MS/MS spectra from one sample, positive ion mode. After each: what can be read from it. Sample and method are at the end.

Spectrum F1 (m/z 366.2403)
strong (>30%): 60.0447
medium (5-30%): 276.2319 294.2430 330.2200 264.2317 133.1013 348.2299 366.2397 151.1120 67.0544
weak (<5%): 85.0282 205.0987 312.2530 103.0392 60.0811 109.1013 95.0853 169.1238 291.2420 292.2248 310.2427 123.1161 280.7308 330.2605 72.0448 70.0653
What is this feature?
Neutral losses: 2 H2O to 330.2200. Small ions: 151.1120 C10H15O+, 133.1013 C10H13+, 67.0544 C5H7+, 60.0447 C2H6NO+. Formula candidates: C17H37NO5P+ (72% of fragment height). Retention time: 11.9 min.

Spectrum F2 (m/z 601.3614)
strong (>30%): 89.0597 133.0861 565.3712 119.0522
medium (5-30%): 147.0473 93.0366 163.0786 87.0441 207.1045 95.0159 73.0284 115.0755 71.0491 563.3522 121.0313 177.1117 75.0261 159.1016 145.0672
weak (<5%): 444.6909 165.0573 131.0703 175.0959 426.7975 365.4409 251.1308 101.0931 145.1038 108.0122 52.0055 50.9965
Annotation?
Small ions: 159.1016 C8H15O3+, 133.0861 C6H13O3+, 115.0755 C6H11O2+, 89.0597 C4H9O2+, 87.0441 C4H7O2+, 73.0284 C3H5O2+, 71.0491 C4H7O+. Possible markers: 133.0861 (polyethylene glycol unit), 89.0597 (polyethylene glycol unit). Retention time: 12.0 min.

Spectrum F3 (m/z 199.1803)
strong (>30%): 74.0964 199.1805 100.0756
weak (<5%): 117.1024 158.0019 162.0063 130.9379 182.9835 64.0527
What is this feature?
Likely formula C11H22N2O ([M+H]+, ion C11H23N2O+). Confidence 0.82. Retention time: 12.1 min.
Annotated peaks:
  m/z 74.0964 C4H12N+
  m/z 100.0756 C5H10NO+ (C6H13N lost)
  m/z 199.1805 precursor
Possible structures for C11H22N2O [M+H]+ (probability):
  3-cyclohexyl-1,1-diethylurea, CCN(CC)C(=O)NC1CCCCC1 0.20
  not listed 0.80

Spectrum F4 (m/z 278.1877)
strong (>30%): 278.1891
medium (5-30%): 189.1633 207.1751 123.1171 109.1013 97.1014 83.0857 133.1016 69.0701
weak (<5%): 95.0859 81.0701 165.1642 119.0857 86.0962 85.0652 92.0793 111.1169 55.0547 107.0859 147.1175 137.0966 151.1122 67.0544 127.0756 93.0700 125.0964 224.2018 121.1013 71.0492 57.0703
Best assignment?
Small ions: 165.1642 C12H21+, 151.1122 C10H15O+, 137.0966 C9H13O+, 133.1016 C10H13+, 127.0756 C7H11O2+, 125.0964 C8H13O+, 123.1171 C9H15+, 121.1013 C9H13+, 119.0857 C9H11+, 111.1169 C8H15+, 109.1013 C8H13+, 107.0859 C8H11+, 97.1014 C7H13+, 95.0859 C7H11+, 93.0700 C7H9+, 86.0962 C5H12N+, 85.0652 C5H9O+, 83.0857 C6H11+, 81.0701 C6H9+, 71.0492 C4H7O+, 69.0701 C5H9+, 67.0544 C5H7+, 57.0703 C4H9+, 55.0547 C4H7+. Possible markers: 86.0962 (leucine or isoleucine immonium). Retention time: 12.2 min.

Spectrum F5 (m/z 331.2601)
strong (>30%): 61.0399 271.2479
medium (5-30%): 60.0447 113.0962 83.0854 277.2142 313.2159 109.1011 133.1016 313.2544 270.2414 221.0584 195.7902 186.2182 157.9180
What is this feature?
Small ions: 113.0962 C7H13O+, 109.1011 C8H13+, 83.0854 C6H11+, 60.0447 C2H6NO+. Retention time: 12.5 min.

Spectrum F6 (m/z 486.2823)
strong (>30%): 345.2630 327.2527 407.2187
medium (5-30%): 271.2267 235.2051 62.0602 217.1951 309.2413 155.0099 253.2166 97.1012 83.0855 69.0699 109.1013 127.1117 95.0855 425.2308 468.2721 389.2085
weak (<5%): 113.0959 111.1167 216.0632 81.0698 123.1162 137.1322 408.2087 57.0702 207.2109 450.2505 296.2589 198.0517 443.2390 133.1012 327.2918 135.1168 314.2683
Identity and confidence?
Neutral losses: C2H8NO4P to 345.2630. Formula candidates: C21H45NO9P+ (100% of fragment height); C26H41NNaO6+ (100% of fragment height). The first would be C21H44NO9P as [M+H]+. Under C21H45NO9P+: peaks explained: 468.2721 C21H43NO8P+, 425.2308 C19H38O8P+, 407.2187 C19H36O7P+, 389.2085 C19H34O6P+, 345.2630 C19H37O5+, 327.2527 C19H35O4+, 309.2413 C19H33O3+, 271.2267 C16H31O3+, 253.2166 C16H29O2+, 235.2051 C16H27O+, 217.1951 C16H25+, 216.0632 C5H15NO6P+, 155.0099 C3H8O5P+, 137.1322 C10H17+, 127.1117 C8H15O+, 123.1162 C9H15+, 113.0959 C7H13O+, 111.1167 C8H15+, 109.1013 C8H13+, 97.1012 C7H13+, 95.0855 C7H11+, 83.0855 C6H11+, 81.0698 C6H9+, 69.0699 C5H9+, 62.0602 C2H8NO+. Retention time: 12.5 min.

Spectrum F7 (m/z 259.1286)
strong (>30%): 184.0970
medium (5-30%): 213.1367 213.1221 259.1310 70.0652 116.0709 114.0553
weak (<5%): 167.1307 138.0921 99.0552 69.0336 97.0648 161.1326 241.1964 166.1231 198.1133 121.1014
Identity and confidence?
Likely formula C11H18N2O5 ([M+H]+, ion C11H19N2O5+). Confidence 0.75. Retention time: 12.6 min.
Annotated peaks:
  m/z 70.0652 C4H8N+
  m/z 99.0552 C4H7N2O+
  m/z 114.0553 C5H8NO2+
  m/z 116.0709 C5H10NO2+
  m/z 138.0921 C8H12NO+
  m/z 184.0970 C9H14NO3+ (C2H5NO2 lost)
  m/z 259.1310 precursor

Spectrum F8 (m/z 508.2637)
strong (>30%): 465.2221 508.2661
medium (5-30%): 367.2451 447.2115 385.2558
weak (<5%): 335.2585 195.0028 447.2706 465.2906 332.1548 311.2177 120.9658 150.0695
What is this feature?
Neutral losses: C2H8NO4P to 367.2451. Formula candidates: C27H43NO4PS+ (82% of fragment height). The first would be C27H42NO4PS as [M+H]+. Under C27H43NO4PS+: main product ions: 465.2221 C25H38O4PS+, 447.2115 C25H36O3PS+, 385.2558 C25H37OS+, 367.2451 C25H35S+. Retention time: 12.6 min.

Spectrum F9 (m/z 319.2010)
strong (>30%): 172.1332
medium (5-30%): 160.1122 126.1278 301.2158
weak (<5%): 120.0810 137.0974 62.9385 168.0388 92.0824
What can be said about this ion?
Formula candidates: C18H27N2O3+ (66% of fragment height). The first would be C18H26N2O3 as [M+H]+. Under C18H27N2O3+: fragments: 172.1332 C9H18NO2+, 160.1122 C11H14N+, 126.1278 C8H16N+. Retention time: 12.6 min.

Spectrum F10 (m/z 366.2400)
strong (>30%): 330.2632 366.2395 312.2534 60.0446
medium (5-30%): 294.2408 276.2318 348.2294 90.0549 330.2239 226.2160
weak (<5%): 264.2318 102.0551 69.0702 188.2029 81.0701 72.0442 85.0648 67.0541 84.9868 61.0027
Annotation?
Neutral losses: HCl to 330.2632. Small ions: 90.0549 C3H8NO2+, 60.0446 C2H6NO+. Retention time: 12.7 min.

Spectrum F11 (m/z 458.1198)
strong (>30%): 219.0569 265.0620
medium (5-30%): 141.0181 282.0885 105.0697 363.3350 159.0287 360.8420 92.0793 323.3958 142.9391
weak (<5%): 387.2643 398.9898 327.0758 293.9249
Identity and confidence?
Small ions: 159.0287 C6H7O5+, 141.0181 C6H5O4+, 105.0697 C8H9+. Formula candidates: C19H25NO10P+ (57% of fragment height). Retention time: 13.0 min.

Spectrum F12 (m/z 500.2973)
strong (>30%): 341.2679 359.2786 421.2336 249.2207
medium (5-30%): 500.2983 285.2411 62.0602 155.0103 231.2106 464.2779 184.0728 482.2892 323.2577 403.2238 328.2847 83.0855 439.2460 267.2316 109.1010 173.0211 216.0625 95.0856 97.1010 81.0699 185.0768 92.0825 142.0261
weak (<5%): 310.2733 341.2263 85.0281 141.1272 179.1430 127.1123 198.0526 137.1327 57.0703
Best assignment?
Ion formula probably C22H47NO9P+. Confidence 0.56. Retention time: 13.2 min.
Annotated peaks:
  m/z 81.0699 C6H9+
  m/z 83.0855 C6H11+
  m/z 85.0281 C4H5O2+
  m/z 95.0856 C7H11+
  m/z 97.1010 C7H13+
  m/z 109.1010 C8H13+
  m/z 141.1272 C9H17O+
  m/z 155.0103 C3H8O5P+
  m/z 173.0211 C3H10O6P+
  m/z 184.0728 C5H15NO4P+
  m/z 216.0625 C5H15NO6P+
  m/z 231.2106 C17H27+
  m/z 249.2207 C17H29O+
  m/z 267.2316 C17H31O2+
  m/z 310.2733 C19H36NO2+
  m/z 323.2577 C20H35O3+
  m/z 328.2847 C19H38NO3+
  m/z 341.2679 C20H37O4+
  m/z 359.2786 C20H39O5+
  m/z 403.2238 C20H36O6P+ (C2H11NO3 lost)
  m/z 421.2336 C20H38O7P+ (C2H9NO2 lost)
  m/z 439.2460 C20H40O8P+ (C2H7NO lost)
  m/z 464.2779 C22H43NO7P+ (2 H2O lost)
  m/z 482.2892 C22H45NO8P+ (H2O lost)
  m/z 500.2983 precursor

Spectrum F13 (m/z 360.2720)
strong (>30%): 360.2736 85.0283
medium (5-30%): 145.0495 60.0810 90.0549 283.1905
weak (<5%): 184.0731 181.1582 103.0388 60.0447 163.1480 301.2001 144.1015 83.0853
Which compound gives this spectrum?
Small ions: 145.0495 C6H9O4+, 103.0388 C4H7O3+, 90.0549 C3H8NO2+, 85.0283 C4H5O2+, 60.0810 C3H10N+. Possible markers: 85.0283 (the acylcarnitine marker). Retention time: 13.2 min.

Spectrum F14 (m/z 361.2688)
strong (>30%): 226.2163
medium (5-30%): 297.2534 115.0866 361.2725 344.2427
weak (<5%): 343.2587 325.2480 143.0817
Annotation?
Tentatively CCCCCCCCCCCC(=O)NCCN(CC(=O)O)C(O)CO or a related isomer (C18H36N2O5, [M+H]+). Confidence 0.50. Retention time: 13.2 min.
Annotated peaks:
  m/z 115.0866 C5H11N2O+
  m/z 226.2163 C14H28NO+
  m/z 297.2534 C17H33N2O2+ (CH2O2 + H2O lost)
  m/z 325.2480 C18H33N2O3+ (2 H2O lost)
  m/z 343.2587 C18H35N2O4+ (H2O lost)
  m/z 344.2427 C18H34NO5+ (NH3 lost)
  m/z 361.2725 precursor
Possible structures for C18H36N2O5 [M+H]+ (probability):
  CCCCCCCCCCCC(=O)NCCN(CC(=O)O)C(O)CO 0.50
  not listed 0.50

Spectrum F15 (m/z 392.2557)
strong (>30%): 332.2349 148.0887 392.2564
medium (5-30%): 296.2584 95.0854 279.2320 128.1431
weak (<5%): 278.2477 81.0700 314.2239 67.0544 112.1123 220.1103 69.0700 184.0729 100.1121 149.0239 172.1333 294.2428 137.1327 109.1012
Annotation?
Neutral losses: C2H4O2 to 332.2349. Small ions: 128.1431 C8H18N+, 95.0854 C7H11+. Formula candidates: C19H39NO5P+ (100% of fragment height). Retention time: 13.2 min.

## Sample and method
Organism: Homo sapiens
Preparation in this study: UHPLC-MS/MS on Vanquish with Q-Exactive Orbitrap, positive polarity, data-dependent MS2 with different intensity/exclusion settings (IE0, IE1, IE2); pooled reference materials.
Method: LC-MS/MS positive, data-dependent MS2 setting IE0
Material: vaginal fluid
Dataset: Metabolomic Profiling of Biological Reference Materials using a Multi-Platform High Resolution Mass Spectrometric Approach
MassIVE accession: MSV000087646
